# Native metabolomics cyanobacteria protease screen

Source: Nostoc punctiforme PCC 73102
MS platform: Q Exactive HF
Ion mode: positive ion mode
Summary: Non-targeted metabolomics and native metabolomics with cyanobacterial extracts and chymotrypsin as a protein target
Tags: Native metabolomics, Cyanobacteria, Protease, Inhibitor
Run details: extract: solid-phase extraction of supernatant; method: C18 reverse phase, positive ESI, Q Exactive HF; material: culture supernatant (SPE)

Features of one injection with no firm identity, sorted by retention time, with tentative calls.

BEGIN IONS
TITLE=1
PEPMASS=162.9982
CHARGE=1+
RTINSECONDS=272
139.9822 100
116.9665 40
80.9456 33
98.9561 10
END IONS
Reads as inorganic or metal-containing ion. Confidence 0.80.

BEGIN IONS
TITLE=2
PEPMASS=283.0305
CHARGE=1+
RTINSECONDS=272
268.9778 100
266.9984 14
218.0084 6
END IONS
Reads as inorganic or metal-containing ion. Confidence 0.80.

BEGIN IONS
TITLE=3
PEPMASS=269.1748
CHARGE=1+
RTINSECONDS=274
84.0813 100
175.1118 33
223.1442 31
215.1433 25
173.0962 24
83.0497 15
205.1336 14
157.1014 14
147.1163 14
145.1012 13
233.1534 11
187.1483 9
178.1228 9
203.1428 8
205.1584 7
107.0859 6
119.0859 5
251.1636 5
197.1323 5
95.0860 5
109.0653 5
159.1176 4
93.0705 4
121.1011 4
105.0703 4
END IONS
Neutral losses: 2 H2O to 233.1534, 3 H2O to 215.1433. Small ions: 119.0859 C9H11+, 107.0859 C8H11+, 95.0860 C7H11+, 84.0813 C5H10N+, 83.0497 C5H7O+. Formula: undetermined. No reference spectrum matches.

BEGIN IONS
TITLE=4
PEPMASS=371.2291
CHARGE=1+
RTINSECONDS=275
129.1024 100 C6H13N2O+
84.0813 76 C5H10N+
91.0579 72
285.0089 43
73.0474 35
86.0969 24 C5H12N+
171.1125 23 C8H15N2O2+
128.1074 19 C7H14NO+
199.1075 16 C9H15N2O3+
216.1347 13 C9H18N3O3+
60.0452 11 C2H6NO+
156.1018 9 C8H14NO2+
70.0659 8 C4H8N+
268.9773 7
355.0700 6
89.0606 6
299.0601 6
167.0565 6 C6H7N4O2+
303.3145 4
END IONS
Ion C17H31N4O5+, likely [M+H]+ of C17H30N4O5; structure open. A better scan would help confirm this. Confidence 0.73.

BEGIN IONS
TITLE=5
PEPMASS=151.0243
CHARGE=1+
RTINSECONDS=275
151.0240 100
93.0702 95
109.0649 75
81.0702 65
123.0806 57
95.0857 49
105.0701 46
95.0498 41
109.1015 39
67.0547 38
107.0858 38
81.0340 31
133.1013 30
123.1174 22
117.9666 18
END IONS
Best ion formula, uncertain: C4H7O6+. Possibly formed in the source. Much of the strong signal is not assigned to this ion.

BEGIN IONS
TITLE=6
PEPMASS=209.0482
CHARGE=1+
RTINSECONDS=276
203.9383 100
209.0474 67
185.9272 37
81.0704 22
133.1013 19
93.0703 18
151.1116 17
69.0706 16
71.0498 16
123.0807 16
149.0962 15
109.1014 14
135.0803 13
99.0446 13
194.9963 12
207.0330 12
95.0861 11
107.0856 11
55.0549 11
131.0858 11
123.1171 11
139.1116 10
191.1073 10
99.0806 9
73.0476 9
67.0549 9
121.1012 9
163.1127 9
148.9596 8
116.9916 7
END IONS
Reads as inorganic or metal-containing ion. A better scan would help confirm this. Confidence 0.78.

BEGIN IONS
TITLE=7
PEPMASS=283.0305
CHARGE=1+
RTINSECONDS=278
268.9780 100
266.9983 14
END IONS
Reads as inorganic or metal-containing ion. Confidence 0.80.

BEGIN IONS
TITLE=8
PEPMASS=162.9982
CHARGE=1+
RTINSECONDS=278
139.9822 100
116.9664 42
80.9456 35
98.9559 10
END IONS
Reads as inorganic or metal-containing ion. Confidence 0.80.

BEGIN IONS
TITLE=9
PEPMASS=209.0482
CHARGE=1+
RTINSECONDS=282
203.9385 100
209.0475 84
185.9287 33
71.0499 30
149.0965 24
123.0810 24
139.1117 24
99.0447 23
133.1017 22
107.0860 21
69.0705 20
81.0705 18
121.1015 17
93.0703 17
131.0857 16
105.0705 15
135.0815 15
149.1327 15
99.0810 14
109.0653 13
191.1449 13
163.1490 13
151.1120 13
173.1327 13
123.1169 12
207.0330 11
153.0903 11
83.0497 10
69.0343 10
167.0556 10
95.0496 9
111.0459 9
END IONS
Reads as inorganic or metal-containing ion. A better scan would help confirm this. Confidence 0.78.

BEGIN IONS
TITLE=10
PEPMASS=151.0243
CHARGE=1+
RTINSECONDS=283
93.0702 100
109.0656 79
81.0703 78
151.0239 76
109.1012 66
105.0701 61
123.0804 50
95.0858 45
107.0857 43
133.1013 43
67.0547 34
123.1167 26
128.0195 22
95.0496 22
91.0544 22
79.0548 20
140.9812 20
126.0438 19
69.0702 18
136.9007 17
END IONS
Formula: undetermined. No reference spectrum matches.

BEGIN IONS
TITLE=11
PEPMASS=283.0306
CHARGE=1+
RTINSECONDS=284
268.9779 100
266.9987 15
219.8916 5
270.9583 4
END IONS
Reads as inorganic or metal-containing ion. Confidence 0.80.

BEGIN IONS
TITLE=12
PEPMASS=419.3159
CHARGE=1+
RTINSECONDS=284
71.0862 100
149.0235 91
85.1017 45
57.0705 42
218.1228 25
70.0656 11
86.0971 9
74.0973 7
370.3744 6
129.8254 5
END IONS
Small ions: 85.1017 C6H13+, 71.0862 C5H11+, 70.0656 C4H8N+. Formula: undetermined. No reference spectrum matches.

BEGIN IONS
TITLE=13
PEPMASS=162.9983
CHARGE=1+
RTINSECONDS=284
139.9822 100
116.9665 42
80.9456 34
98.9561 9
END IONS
Reads as inorganic or metal-containing ion. Confidence 0.80.

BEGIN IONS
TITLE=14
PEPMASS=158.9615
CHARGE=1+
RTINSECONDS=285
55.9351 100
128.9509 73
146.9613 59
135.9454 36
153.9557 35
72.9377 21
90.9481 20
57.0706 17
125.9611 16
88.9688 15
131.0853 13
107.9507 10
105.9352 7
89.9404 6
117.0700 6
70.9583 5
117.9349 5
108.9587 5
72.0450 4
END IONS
Reads as inorganic or metal-containing ion. Confidence 0.80.

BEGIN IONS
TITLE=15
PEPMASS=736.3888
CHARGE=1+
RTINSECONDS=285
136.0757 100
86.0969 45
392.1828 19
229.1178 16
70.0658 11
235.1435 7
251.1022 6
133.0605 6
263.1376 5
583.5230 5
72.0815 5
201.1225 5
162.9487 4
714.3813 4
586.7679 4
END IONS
Small ions: 136.0757 C8H10NO+, 86.0969 C5H12N+. Formula: undetermined. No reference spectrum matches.
